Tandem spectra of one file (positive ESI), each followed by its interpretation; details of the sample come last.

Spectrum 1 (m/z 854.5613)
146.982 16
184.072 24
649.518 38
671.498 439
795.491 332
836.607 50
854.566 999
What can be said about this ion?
Ion C48H82NNaO8P+, likely [M+Na]+ of C48H82NO8P; structure open. RT 629 s.

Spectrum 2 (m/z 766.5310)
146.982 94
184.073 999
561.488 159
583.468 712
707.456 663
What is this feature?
Ion formula probably C41H78NNaO8P+. A better scan would help confirm this. RT 638 s.

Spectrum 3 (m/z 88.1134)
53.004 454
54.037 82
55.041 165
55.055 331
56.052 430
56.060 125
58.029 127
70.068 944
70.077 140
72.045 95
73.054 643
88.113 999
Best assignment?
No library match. No confident formula. RT 638 s.

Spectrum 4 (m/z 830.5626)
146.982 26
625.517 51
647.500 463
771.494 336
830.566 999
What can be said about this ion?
Peaks explained: 771.494 C43H73NaO8P+, 146.982 C2H5NaO4P+. Ion C46H82NNaO8P+, likely [M+Na]+ of C46H82NO8P; structure open. Class: Glycerophospholipids. RT 640 s.

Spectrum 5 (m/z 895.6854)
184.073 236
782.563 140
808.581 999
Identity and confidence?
Ion formula probably C51H96N2O8P+. RT 640 s.

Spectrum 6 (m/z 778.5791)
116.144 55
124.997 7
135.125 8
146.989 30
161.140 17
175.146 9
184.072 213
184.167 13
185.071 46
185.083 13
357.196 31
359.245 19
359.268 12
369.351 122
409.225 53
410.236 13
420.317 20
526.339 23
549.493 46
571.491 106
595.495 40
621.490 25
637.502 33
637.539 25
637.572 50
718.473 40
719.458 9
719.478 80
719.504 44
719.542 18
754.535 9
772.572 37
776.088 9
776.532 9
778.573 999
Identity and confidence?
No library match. No confident formula. Fragments with one fitting formula: 161.140 C6H17N4O+, 116.144 C7H18N+. RT 646 s.

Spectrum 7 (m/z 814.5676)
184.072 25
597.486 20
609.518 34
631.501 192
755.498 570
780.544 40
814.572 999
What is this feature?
Ion C46H82NNaO7P+, likely [M+Na]+ of C46H82NO7P; structure open. Class: Glycerophospholipids. RT 647 s.

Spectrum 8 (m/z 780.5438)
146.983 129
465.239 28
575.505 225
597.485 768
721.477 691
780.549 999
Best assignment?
Main product ions: 721.477 C39H71NaO8P+, 146.983 C2H5NaO4P+. Ion C42H80NNaO8P+, likely [M+Na]+ of C42H80NO8P; structure open. RT 648 s.

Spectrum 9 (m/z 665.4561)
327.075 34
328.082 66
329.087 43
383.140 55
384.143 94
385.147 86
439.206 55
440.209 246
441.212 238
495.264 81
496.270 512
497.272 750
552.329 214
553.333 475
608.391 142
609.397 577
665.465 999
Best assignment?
Ion formula probably C42H64O4P+. What was isolated is the M+2 isotope of that ion. RT 653 s.

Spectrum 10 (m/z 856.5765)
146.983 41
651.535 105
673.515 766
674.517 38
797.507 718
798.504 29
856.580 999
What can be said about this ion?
Main product ions: 797.507 C45H75NaO8P+, 146.983 C2H5NaO4P+. Ion C48H84NNaO8P+, likely [M+Na]+ of C48H84NO8P; structure open. RT 657 s.

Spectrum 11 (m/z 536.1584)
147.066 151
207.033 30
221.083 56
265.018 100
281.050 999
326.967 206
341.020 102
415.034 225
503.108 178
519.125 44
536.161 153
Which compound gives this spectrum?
Likely siloxane background ion. RT 660 s.

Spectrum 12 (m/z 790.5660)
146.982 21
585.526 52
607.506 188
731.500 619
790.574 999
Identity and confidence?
Ion C44H82NNaO7P+, likely [M+Na]+ of C44H82NO7P; structure open. RT 661 s.

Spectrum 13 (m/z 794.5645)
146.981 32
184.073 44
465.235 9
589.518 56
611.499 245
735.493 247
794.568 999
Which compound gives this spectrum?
Ion formula probably C43H82NNaO8P+. RT 665 s.

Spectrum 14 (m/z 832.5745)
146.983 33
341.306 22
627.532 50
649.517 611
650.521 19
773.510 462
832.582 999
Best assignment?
Fragment formulas: 773.510 C43H75NaO8P+, 146.983 C2H5NaO4P+. Ion C46H84NNaO8P+, likely [M+Na]+ of C46H84NO8P; structure open. RT 673 s.

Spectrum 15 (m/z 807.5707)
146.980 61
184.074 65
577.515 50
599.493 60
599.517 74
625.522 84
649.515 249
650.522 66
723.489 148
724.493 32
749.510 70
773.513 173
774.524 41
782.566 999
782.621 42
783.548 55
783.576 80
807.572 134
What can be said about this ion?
Ion formula probably C48H80NaO8+. The call may need more than this one scan. RT 674 s.
Possible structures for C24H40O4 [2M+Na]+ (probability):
11% ChenoDeoxyCholic acid, CC(CCC(=O)O)C1CCC2C3C(O)CC4CC(O)CCC4(C)C3CCC12C
89% something else

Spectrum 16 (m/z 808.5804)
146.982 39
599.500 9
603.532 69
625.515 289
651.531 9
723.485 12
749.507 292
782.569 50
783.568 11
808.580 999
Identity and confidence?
Assigned ions: 749.507 C41H75NaO8P+, 146.982 C2H5NaO4P+. Ion formula probably C44H84NNaO8P+. RT 675 s.

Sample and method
Species: Homo sapiens
Mass spectrometer: Q-Tof Premier
Study design: Serum metabolomics of human samples analysed by LC-MS on a Q-Tof Premier.
Sample metadata: method: Q-Tof Premier; material: serum
Data set: serum metabolomics
